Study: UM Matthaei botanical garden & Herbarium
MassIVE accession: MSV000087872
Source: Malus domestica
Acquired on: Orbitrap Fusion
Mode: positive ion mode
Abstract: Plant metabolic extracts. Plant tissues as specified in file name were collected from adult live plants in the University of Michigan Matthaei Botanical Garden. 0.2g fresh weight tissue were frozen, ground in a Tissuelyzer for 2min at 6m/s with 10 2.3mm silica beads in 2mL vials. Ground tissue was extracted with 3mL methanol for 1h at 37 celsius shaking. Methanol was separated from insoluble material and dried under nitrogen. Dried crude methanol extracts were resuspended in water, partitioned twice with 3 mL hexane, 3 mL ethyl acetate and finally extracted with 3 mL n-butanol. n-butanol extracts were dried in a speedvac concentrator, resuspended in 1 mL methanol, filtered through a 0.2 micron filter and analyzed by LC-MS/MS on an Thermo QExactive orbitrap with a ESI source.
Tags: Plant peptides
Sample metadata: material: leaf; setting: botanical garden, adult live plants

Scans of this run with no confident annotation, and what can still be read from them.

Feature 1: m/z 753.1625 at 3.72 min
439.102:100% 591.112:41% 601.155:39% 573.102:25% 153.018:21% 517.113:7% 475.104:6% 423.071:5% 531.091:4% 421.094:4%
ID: Losses from the precursor: C6H10O5 to 591.112, C6H12O6 to 573.102. Candidate ion formulas, none certain: C34H34NaO18+ (score 0.32, explains 98%); C36H33O18+ (score 0.10, explains 93%). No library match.

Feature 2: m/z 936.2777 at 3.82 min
451.102:100%[C24H19O9+] 409.091:28%[C22H17O8+] 367.080:15%[C20H15O7+] 475.101:14%[C26H19O9+] 595.146:11%[C30H27O13+] 341.102:10%[C19H17O6+] 469.113:8%[C24H21O10+] 127.039:7%[C6H7O3+] 305.064:7% 391.080:5%[C22H15O7+] 517.114:5%[C28H21O10+] 577.129:4% 433.091:3%
ID: Tentative composition C42H50NO23+. Another ion of the same compound would help confirm this.

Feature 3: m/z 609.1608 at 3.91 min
451.102:100%[C24H19O9+] 409.091:45%[C22H17O8+] 205.049:15%[C11H9O4+] 247.060:14%[C13H11O5+] 391.081:11%[C22H15O7+] 349.070:6%[C20H13O6+] 177.055:6%[C10H9O3+] 483.129:5%[C25H23O10+] 273.039:4%[C14H9O6+] 433.091:4% 367.081:3% 127.039:3%
ID: Likely formula C31H28O13 ([M+H]+, ion C31H29O13+).

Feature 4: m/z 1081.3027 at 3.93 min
407.076:100%[C22H15O8+] 449.087:73%[C24H17O9+] 757.196:58%[C36H37O18+] 365.065:33%[C20H13O7+] 557.107:15% 575.119:14% 389.065:13%[C22H13O7+] 153.018:11%[C7H5O4+] 127.039:8%[C6H7O3+] 431.076:7%[C24H15O8+] 595.140:6% 515.096:6%[C28H19O10+] 467.096:6%[C24H19O10+] 473.086:5%[C26H17O9+]
ID: Tentative composition C48H57O28+.

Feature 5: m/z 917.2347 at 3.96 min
407.076:100%[C22H15O8+] 449.086:69%[C24H17O9+] 365.065:38%[C20H13O7+] 593.129:21%[C30H25O13+] 181.049:17%[C9H9O4+] 467.097:15%[C24H19O10+] 127.039:11%[C6H7O3+] 575.118:8%[C30H23O12+] 557.107:8%[C30H21O11+] 394.068:6% 389.065:6%[C22H13O7+] 395.076:5%[C21H15O8+] 421.091:5%[C23H17O8+] 153.018:4%[C7H5O4+]
ID: Likely formula C42H44O23 ([M+H]+, ion C42H45O23+).

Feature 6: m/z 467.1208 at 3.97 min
305.065:100%[C15H13O7+] 245.044:32%[C13H9O5+] 181.049:10%[C9H9O4+] 287.055:7%[C15H11O6+] 259.060:4% 153.018:3% 232.036:3%
ID: Likely formula C21H22O12 ([M+H]+, ion C21H23O12+).

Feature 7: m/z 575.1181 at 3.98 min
407.076:100%[C22H15O8+] 153.018:54%[C7H5O4+] 365.065:36%[C20H13O7+] 413.124:33% 449.086:23%[C24H17O9+] 557.106:21%[C30H21O11+ (H2O lost)] 181.049:11%[C9H9O4+] 217.049:7%[C12H9O4+] 127.039:6%[C6H7O3+] 389.065:6%[C22H13O7+] 283.061:5%[C16H11O5+] 245.045:5%[C13H9O5+] 431.073:5% 257.043:4%
ID: Likely formula C30H22O12 ([M+H]+, ion C30H23O12+).

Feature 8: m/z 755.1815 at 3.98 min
407.076:100%[C22H15O8+] 449.086:47%[C24H17O9+] 365.065:45%[C20H13O7+] 181.049:16%[C9H9O4+] 127.039:11%[C6H7O3+] 467.097:11%[C24H19O10+] 394.068:9% 593.128:8%[C30H25O13+] 557.109:6%[C30H21O11+] 389.065:5%[C22H13O7+] 153.018:5%[C7H5O4+] 421.092:5%[C23H17O8+] 425.085:5%[C22H17O9+] 395.076:5%[C21H15O8+]
ID: Likely formula C36H34O18 ([M+H]+, ion C36H35O18+).

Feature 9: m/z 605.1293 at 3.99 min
453.118:100%[C24H21O9+] 153.018:38%[C7H5O4+] 573.103:13%[C30H21O12+ (CH4O lost)] 421.091:6%[C23H17O8+] 531.091:5%[C28H19O11+ (C3H6O2 lost)] 605.127:4%[C31H25O13+ (precursor)]
ID: Tentative composition C31H25O13+.
Possible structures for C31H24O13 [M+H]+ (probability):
- Taiwaniaflavone, COc1ccc(C2Oc3cc(O)cc(O)c3C(=O)C2c2c(O)cc(O)c3c2OC(c2ccc(O)c(O)c2)C(O)C3=O)cc1O (0.27)
- not listed (0.73)

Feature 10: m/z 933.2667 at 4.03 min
451.102:100%[C24H19O9+] 483.129:28%[C25H23O10+] 409.091:21%[C22H17O8+] 475.102:17%[C26H19O9+] 517.114:6%[C28H21O10+] 609.156:6% 247.060:6%[C13H11O5+] 433.092:6%[C24H17O8+] 205.049:5%[C11H9O4+] 391.080:3%
ID: Tentative composition C43H49O23+.

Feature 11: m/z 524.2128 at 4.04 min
301.107:100%[C17H17O5+] 195.065:14%[C10H11O4+] 107.049:11%[C7H7O+] 153.055:7%[C8H9O3+]
ID: Likely formula C25H30O11 ([M+NH4]+, ion C25H34NO11+). This scan alone may not settle the call.

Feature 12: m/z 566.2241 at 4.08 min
301.107:100%[C17H17O5+] 386.123:13%[C20H20NO7+] 195.065:12%[C10H11O4+] 107.049:10%[C7H7O+] 153.054:6%[C8H9O3+]
ID: Tentative composition C27H36NO12+.

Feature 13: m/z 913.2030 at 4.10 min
589.098:100%[C30H21O13+] 445.055:68%[C24H13O9+] 571.087:54%[C30H19O12+] 511.066:48%[C28H15O10+] 553.076:44%[C30H17O11+] 327.050:43%[C17H11O7+] 417.059:21%[C23H13O8+] 437.086:18%[C23H17O9+] 529.074:17%[C28H17O11+] 463.065:14%[C24H15O10+] 153.018:12%[C7H5O4+] 375.051:10%[C21H11O7+] 498.060:8% 405.061:7%[C22H13O8+]
ID: Tentative composition C42H41O23+.

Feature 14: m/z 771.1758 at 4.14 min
153.018:100%[C7H5O4+] 441.081:91%[C22H17O10+] 423.071:77%[C22H15O9+] 465.081:58%[C24H17O10+] 261.039:58%[C13H9O6+] 165.055:56%[C9H9O3+] 405.060:49%[C22H13O8+] 483.091:28%[C24H19O11+] 235.060:21%[C12H11O5+] 447.070:19%[C24H15O9+] 181.049:14%[C9H9O4+] 381.059:13% 221.044:13%[C11H9O5+] 249.039:12%[C12H9O6+]
ID: Likely formula C36H34O19 ([M+H]+, ion C36H35O19+).

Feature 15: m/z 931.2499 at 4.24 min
607.144:100%[C31H27O13+] 481.113:54%[C25H21O10+] 407.076:48%[C22H15O8+] 449.086:27%[C24H17O9+] 533.108:11%[C28H21O11+] 181.049:10%[C9H9O4+] 439.102:7%[C23H19O9+] 421.091:6%[C23H17O8+] 395.076:4%[C21H15O8+] 127.039:4% 394.068:4% 520.101:4% 365.065:3%
ID: Tentative composition C43H47O23+.

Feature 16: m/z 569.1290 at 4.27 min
569.129:100%[C28H25O13+ (precursor)] 407.076:78%[C22H15O8+] 425.086:18%[C22H17O9+] 365.065:11%[C20H13O7+] 551.119:9%[C28H23O12+ (H2O lost)]
ID: Tentative composition C28H25O13+.

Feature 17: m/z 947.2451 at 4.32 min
153.018:100%[C7H5O4+] 479.098:54%[C25H19O10+] 249.075:52%[C13H13O5+] 447.071:51%[C24H15O9+] 405.060:43%[C22H13O8+] 455.095:28%[C23H19O10+] 419.075:20%[C23H15O8+] 387.071:19%[C19H15O9+] 605.128:19%[C31H25O13+] 261.039:19%[C13H9O6+] 217.050:18%[C12H9O4+] 369.059:17%[C19H13O8+] 573.100:14% 127.039:14%[C6H7O3+]
ID: Tentative composition C43H47O24+.

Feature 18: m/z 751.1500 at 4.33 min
445.055:100%[C24H13O9+] 417.060:51%[C23H13O8+] 589.095:27% 437.087:25%[C23H17O9+] 375.049:24%[C21H11O7+] 153.018:23%[C7H5O4+] 463.065:19%[C24H15O10+] 419.071:8% 153.055:4%[C8H9O3+] 389.066:4%
ID: Tentative composition C36H31O18+.

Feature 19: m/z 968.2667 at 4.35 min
165.055:100%[C9H9O3+] 235.060:49%[C12H11O5+] 465.082:39%[C24H17O10+] 483.092:27%[C24H19O11+] 423.071:16%[C22H15O9+] 261.039:15%[C13H9O6+] 441.081:15%[C22H17O10+] 609.123:13%[C30H25O14+] 153.018:13%[C7H5O4+] 437.087:8%[C23H17O9+] 405.060:6%[C22H13O8+] 263.055:6%[C13H11O6+] 447.072:6%[C24H15O9+] 217.049:6%[C12H9O4+]
ID: Likely formula C42H46O25 ([M+NH4]+, ion C42H50NO25+).

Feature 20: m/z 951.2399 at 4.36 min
165.055:100%[C9H9O3+] 235.060:53%[C12H11O5+] 465.081:31%[C24H17O10+] 423.070:19%[C22H15O9+] 483.089:14% 261.039:14%[C13H9O6+] 441.082:10%[C22H17O10+] 153.018:8%[C7H5O4+] 437.087:8%[C23H17O9+] 193.050:8%[C10H9O4+] 447.072:7%[C24H15O9+] 217.049:7%[C12H9O4+] 205.049:7%[C11H9O4+] 405.058:7%
ID: Tentative composition C42H47O25+.

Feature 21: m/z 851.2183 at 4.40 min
451.102:100%[C24H19O9+] 409.091:64%[C22H17O8+] 107.049:55%[C7H7O+] 367.081:40%[C20H15O7+] 599.154:38%[C33H27O11+] 557.144:35%[C31H25O10+] 581.145:20%[C33H25O10+] 127.039:18%[C6H7O3+] 515.133:18%[C29H23O9+] 341.101:16%[C19H17O6+] 433.094:10%[C24H17O8+] 391.080:7%[C22H15O7+] 493.113:7%[C26H21O10+] 577.133:6%[C30H25O12+]
ID: Tentative composition C45H39O17+.

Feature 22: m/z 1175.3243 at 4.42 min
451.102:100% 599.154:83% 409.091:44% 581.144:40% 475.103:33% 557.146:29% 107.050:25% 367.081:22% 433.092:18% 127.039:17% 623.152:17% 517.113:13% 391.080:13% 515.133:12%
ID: Fragments with one fitting formula: 127.039 C6H7O3+, 107.050 C7H7O+. No confident formula. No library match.

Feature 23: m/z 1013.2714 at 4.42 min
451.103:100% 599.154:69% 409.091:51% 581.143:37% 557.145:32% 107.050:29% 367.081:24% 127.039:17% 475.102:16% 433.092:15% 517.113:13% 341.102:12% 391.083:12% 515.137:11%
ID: Fragments with one fitting formula: 127.039 C6H7O3+, 107.050 C7H7O+. No confident formula. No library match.

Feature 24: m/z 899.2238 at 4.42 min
407.076:100%[C22H15O8+] 569.129:84%[C28H25O13+] 449.086:55%[C24H17O9+] 193.013:53%[C9H5O5+] 283.060:29%[C16H11O5+] 153.018:22%[C7H5O4+] 409.091:22%[C22H17O8+] 575.118:18%[C30H23O12+] 551.118:18%[C28H23O12+] 425.088:12%[C22H17O9+] 179.034:12%[C9H7O4+] 731.180:6% 533.108:5%[C28H21O11+] 85.029:5%[C4H5O2+]
ID: Likely formula C42H42O22 ([M+H]+, ion C42H43O22+).

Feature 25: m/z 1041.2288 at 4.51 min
153.018:100%[C7H5O4+] 565.113:46% 711.134:37%[C37H27O15+] 523.102:36% 609.103:35%[C33H21O12+] 567.091:33% 599.118:29%[C32H23O12+] 735.133:27%[C39H27O15+] 627.113:25%[C33H23O13+] 585.101:25%[C31H21O12+] 127.039:25%[C6H7O3+] 539.096:25% 327.086:19%[C18H15O6+] 581.107:19%
ID: Likely formula C51H44O24 ([M+H]+, ion C51H45O24+).

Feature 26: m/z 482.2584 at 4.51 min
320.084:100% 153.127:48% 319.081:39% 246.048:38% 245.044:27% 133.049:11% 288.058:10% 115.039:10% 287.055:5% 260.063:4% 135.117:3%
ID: Likely formula C21H36O11 ([M+NH4]+, ion C21H40NO11+). Much of the strong signal is not assigned to this ion.

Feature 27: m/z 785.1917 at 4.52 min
153.018:100%[C7H5O4+] 455.097:82%[C23H19O10+] 261.039:73%[C13H9O6+] 405.060:40%[C22H13O8+] 423.070:35%[C22H15O9+] 249.076:28%[C13H13O5+] 465.080:21% 165.055:18%[C9H9O3+] 479.097:18%[C25H19O10+] 497.109:17%[C25H21O11+] 437.086:14%[C23H17O9+] 233.043:13% 371.077:11%[C19H15O8+] 447.070:11%[C24H15O9+]
ID: Likely formula C37H36O19 ([M+H]+, ion C37H37O19+).

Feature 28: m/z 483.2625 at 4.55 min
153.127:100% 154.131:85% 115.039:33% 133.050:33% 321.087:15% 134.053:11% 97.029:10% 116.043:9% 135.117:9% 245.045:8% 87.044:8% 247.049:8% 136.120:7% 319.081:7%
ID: Likely formula C21H36O11 ([M+NH4]+, ion C21H40NO11+). The selected precursor is its M+1 isotope peak.

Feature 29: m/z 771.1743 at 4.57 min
153.018:100%[C7H5O4+] 441.080:94%[C22H17O10+] 423.070:70%[C22H15O9+] 261.039:53%[C13H9O6+] 465.081:44%[C24H17O10+] 405.061:41%[C22H13O8+] 483.092:27%[C24H19O11+] 303.086:25%[C16H15O6+] 181.049:21%[C9H9O4+] 165.055:18%[C9H9O3+] 273.076:16%[C15H13O5+] 235.060:16%[C12H11O5+] 447.070:15%[C24H15O9+] 377.064:13%
ID: Likely formula C36H34O19 ([M+H]+, ion C36H35O19+).
